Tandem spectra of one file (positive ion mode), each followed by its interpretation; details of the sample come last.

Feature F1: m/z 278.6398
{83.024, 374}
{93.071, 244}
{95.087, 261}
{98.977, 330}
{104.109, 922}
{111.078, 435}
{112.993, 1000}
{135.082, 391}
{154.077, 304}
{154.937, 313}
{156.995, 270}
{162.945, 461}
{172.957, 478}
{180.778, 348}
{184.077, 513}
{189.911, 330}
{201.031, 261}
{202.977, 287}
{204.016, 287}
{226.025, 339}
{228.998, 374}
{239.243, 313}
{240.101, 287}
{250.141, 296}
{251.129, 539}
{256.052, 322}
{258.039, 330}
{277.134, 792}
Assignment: No confident formula. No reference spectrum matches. Retention time: 7.7 min.

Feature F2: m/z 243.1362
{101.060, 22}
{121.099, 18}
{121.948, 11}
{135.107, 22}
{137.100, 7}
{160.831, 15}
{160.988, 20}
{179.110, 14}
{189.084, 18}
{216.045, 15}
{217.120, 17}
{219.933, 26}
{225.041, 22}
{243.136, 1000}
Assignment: Ion formula probably C14H20NaO2+. Another ion of the same compound would help confirm this. Retention time: 8.1 min.

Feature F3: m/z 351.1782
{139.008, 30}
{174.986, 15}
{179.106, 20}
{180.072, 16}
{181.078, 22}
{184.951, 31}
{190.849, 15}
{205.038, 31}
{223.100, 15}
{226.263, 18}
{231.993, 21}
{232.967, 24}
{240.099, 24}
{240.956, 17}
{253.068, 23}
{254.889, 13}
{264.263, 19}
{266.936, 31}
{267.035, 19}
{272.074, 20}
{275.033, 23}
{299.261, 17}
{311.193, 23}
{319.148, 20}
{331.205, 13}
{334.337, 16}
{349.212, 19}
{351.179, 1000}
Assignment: Ion formula probably C17H28NaO6+. Another ion of the same compound would help confirm this. Retention time: 7.8 min.

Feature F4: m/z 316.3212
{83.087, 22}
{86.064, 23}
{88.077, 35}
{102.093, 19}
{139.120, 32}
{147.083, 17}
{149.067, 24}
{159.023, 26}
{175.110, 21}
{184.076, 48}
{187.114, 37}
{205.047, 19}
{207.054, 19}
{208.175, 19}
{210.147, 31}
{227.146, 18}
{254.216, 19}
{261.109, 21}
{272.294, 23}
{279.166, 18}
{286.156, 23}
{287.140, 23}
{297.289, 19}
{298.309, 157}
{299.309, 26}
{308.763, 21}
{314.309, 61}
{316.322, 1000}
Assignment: Small ions: 102.093 C5H12NO+, 88.077 C4H10NO+, 83.087 C6H11+. No confident formula. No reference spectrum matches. Retention time: 8.0 min.

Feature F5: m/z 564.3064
{79.056, 44} (C6H7+)
{86.097, 157} (C5H12N+)
{93.072, 118}
{99.050, 41}
{104.108, 479} (C5H14NO+)
{133.050, 71} (C5H9O4+)
{146.981, 300}
{162.944, 49} (C3O6P+)
{163.073, 40} (C8H12NaO2+)
{176.993, 96} (C3H7NaO5P+)
{184.072, 134}
{271.126, 70}
{276.110, 42}
{337.117, 45}
{341.184, 91}
{388.979, 49}
{421.137, 45}
{447.100, 46}
{461.125, 52}
{505.233, 651} (C25H39NaO7P+ loss of C3H9N)
{506.233, 149} (C24H38NNaO7P+ loss of C4H10)
{524.316, 95}
{525.952, 58}
{532.264, 51}
{561.290, 396}
{561.796, 207}
{562.306, 69}
{564.306, 1000} (precursor)
Assignment: Probably LPC 20:5, C28H48NO7P, as [M+Na]+. (p = 0.79). Retention time: 7.8 min.

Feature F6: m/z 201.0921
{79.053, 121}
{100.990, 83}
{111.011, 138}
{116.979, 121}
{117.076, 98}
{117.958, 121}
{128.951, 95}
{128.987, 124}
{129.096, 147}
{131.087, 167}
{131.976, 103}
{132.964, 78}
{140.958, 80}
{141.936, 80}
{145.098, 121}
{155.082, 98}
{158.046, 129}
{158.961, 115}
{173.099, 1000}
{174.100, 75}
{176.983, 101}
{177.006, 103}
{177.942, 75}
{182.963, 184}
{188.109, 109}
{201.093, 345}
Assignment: Ion formula C13H13O2+; adduct and structure open. This scan alone may not settle the call. Much of the strong signal is not assigned to this ion. Retention time: 7.8 min.

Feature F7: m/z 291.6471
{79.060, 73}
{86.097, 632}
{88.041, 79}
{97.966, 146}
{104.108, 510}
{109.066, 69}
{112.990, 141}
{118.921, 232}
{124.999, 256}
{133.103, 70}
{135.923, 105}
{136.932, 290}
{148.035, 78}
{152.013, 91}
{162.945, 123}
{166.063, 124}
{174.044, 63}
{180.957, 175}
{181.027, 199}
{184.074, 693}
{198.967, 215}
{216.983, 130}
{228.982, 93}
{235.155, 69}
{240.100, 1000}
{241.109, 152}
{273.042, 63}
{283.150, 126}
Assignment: Small ions: 88.041 C3H6NO2+, 86.097 C5H12N+. No confident formula. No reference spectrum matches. Retention time: 8.0 min.

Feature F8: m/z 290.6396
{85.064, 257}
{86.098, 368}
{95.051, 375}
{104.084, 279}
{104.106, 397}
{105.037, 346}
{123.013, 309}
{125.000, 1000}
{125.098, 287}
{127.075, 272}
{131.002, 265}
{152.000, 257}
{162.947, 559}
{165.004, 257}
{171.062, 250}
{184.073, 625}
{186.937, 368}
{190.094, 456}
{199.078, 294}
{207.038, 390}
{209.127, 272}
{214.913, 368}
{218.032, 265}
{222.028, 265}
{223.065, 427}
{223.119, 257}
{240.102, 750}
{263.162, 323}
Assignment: Small ions: 86.098 C5H12N+. No confident formula. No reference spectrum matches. Retention time: 7.7 min.

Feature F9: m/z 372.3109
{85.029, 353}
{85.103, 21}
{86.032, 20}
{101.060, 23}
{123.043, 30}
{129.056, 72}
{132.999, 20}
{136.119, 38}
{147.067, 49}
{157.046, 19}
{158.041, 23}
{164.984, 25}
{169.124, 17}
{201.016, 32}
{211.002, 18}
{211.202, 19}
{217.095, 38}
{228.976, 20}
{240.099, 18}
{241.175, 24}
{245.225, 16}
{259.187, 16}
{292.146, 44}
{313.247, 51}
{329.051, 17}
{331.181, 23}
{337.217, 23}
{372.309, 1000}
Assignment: Small ions: 129.056 C6H9O3+, 85.103 C6H13+, 85.029 C4H5O2+. Tentative formulas, best first: C21H42NO4+, score 0.45. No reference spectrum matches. Retention time: 8.0 min.

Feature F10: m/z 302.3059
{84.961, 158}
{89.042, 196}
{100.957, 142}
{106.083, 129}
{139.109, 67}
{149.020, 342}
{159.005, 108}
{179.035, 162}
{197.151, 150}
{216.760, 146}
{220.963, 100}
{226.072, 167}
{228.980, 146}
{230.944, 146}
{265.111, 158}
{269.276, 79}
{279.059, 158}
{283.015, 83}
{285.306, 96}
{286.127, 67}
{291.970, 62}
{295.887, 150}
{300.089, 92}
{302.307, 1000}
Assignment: Ion formula probably C18H40NO2+. Much of the strong signal is not assigned to this ion. Retention time: 7.6 min.

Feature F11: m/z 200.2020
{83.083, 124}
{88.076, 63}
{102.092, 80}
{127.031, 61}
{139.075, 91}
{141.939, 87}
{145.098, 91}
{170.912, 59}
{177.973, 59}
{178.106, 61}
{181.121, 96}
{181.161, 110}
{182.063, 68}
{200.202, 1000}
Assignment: Ion formula probably C12H26NO+. This scan alone may not settle the call. Retention time: 8.0 min.

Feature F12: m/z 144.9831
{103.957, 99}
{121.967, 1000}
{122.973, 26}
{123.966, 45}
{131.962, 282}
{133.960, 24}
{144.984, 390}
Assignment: Ion formula probably C5H2N2NaS+. This spectrum alone may not be enough to confirm it. Much of the strong signal is not assigned to this ion. Retention time: 7.8 min.

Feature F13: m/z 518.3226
{86.099, 56}
{89.069, 67}
{121.105, 58}
{161.077, 73}
{184.075, 1000} (C5H15NO4P+)
{185.079, 159}
{189.162, 53}
{199.149, 53} (C15H19+)
{266.094, 67}
{293.143, 67}
{297.156, 56}
{300.079, 73}
{307.957, 60}
{329.856, 58}
{386.748, 61}
{434.025, 89}
{445.102, 73}
{451.485, 56}
{462.267, 102} (C22H41NO7P+ loss of C4H8)
{480.280, 87}
{480.656, 56}
{498.493, 81}
{499.009, 56}
{500.310, 63}
{510.217, 61}
{515.265, 60}
{516.479, 90}
{518.328, 194} (precursor)
Assignment: A weak lead: LPC 18:3, C26H48NO7P, [M+H]+. (p = 0.58). Retention time: 7.6 min.

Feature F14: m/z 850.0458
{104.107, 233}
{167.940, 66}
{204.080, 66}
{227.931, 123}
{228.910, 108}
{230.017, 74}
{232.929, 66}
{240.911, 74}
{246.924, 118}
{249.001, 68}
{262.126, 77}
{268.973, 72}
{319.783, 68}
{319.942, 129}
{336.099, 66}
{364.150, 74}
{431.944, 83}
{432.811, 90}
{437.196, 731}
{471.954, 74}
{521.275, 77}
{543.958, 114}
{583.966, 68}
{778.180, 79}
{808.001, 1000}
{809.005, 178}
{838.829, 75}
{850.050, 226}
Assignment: Mass differences fit C3H6 to 808.001. Small ions: 104.107 C5H14NO+. No confident formula. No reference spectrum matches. Retention time: 7.8 min.

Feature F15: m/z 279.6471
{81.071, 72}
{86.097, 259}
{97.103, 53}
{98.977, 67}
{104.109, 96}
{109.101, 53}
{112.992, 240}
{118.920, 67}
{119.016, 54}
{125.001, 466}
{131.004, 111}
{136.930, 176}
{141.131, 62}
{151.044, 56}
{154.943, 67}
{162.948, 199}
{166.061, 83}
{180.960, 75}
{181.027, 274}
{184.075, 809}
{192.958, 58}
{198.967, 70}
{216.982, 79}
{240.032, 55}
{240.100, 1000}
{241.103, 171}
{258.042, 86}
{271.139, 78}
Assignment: No confident formula. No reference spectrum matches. Retention time: 8.0 min.

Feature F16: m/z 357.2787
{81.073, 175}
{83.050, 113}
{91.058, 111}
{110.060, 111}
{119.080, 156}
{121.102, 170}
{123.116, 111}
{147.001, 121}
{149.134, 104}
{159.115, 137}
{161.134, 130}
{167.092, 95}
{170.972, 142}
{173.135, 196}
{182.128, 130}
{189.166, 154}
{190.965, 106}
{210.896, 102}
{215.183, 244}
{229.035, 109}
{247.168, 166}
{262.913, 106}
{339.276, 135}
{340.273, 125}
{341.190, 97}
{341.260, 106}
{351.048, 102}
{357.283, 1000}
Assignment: Ion formula probably C24H37O2+. Much of the strong signal is not assigned to this ion. Retention time: 7.7 min.

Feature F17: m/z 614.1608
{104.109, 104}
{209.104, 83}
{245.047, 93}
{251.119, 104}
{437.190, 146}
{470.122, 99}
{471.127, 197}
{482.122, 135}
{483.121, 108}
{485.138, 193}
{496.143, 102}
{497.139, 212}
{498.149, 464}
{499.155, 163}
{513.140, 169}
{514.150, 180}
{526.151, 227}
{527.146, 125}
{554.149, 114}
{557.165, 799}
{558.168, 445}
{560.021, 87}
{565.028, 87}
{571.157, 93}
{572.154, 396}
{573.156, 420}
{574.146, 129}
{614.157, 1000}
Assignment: Mass differences fit C2H2O to 572.154, HNCO to 571.157, C5H8O4 to 482.122. No confident formula. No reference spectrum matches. Retention time: 7.7 min.

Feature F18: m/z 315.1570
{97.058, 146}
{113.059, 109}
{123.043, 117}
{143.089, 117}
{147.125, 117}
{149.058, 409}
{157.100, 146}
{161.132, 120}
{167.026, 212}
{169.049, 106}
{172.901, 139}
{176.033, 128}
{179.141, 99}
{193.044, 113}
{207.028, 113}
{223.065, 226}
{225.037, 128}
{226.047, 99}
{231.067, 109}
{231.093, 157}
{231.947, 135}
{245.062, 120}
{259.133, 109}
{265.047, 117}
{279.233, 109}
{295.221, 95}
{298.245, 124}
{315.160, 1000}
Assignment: Ion formula probably C17H24NaO4+. Much of the strong signal is not assigned to this ion. Retention time: 7.8 min.

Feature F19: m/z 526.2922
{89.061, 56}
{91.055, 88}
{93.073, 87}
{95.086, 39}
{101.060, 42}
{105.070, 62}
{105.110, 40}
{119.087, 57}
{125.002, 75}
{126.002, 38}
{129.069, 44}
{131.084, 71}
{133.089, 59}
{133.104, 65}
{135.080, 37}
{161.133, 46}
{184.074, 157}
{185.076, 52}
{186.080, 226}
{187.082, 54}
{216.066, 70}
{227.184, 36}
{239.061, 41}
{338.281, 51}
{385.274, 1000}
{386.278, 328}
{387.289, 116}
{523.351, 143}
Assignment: Ion formula probably C27H45NO7P+. Retention time: 8.0 min.

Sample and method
Source: Mus musculus
Instrument: maXis 4G
Extract: methanol
Setting: specific-pathogen-free
Material: portal vein blood plasma
Dose: undiluted
Data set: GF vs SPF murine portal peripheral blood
